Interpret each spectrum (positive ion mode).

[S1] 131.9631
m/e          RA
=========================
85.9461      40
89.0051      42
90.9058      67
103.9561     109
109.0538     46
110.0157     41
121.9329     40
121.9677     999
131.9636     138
Reads as inorganic or metal-containing ion. Elutes at 10.5 min.

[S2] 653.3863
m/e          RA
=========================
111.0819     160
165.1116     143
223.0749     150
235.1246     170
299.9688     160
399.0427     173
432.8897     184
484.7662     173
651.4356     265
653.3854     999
Unknown. Elutes at 10.6 min.

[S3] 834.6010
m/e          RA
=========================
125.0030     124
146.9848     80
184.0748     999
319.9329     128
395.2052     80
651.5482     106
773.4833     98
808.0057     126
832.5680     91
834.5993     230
Probably PC 40:6, C48H84NO8P, as [M+H]+. Elutes at 10.6 min.
Peaks: 146.9848 = C4H4O4P+; 184.0748 = C5H15NO4P+; 395.2052 = C28H27O2+; 834.5993 = C48H85NO8P+ precursor

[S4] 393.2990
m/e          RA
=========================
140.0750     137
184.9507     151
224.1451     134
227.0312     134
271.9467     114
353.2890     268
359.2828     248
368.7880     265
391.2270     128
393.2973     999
Ion formula probably C22H42NaO4+. Another ion of the same compound would help confirm this. Some main peaks are unassigned, so the spectrum may be mixed. Elutes at 10.6 min.

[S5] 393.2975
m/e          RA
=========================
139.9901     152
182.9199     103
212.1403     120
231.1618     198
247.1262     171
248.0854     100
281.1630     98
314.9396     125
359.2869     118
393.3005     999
Ion formula probably C22H42NaO4+. Another ion of the same compound would help confirm this. Elutes at 10.7 min.

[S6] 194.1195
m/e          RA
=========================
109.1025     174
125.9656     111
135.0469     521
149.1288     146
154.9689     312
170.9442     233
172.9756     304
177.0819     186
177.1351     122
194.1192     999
Losses from the precursor: C3H9N to 135.0469. Elutes at 10.7 min.

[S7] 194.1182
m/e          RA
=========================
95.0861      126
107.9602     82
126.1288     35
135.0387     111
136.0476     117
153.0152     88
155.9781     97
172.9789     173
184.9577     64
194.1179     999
Unassigned. Elutes at 10.7 min.

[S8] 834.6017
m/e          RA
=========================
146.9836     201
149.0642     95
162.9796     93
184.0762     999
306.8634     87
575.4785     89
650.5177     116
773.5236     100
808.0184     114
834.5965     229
Probably PC 40:6, C48H84NO8P, as [M+H]+. Elutes at 10.8 min.
Peaks: 162.9796 = C4H4O5P+; 184.0762 = C12H10NO+; 834.5965 = C48H85NO8P+ precursor

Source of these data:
Sample origin: Mus musculus
Mass spectrometer: maXis 4G
Setting: specific-pathogen-free
Dose: 10x dilution
Material: peripheral blood plasma
Extract: methanol
Study: GF vs SPF murine portal peripheral blood
Repository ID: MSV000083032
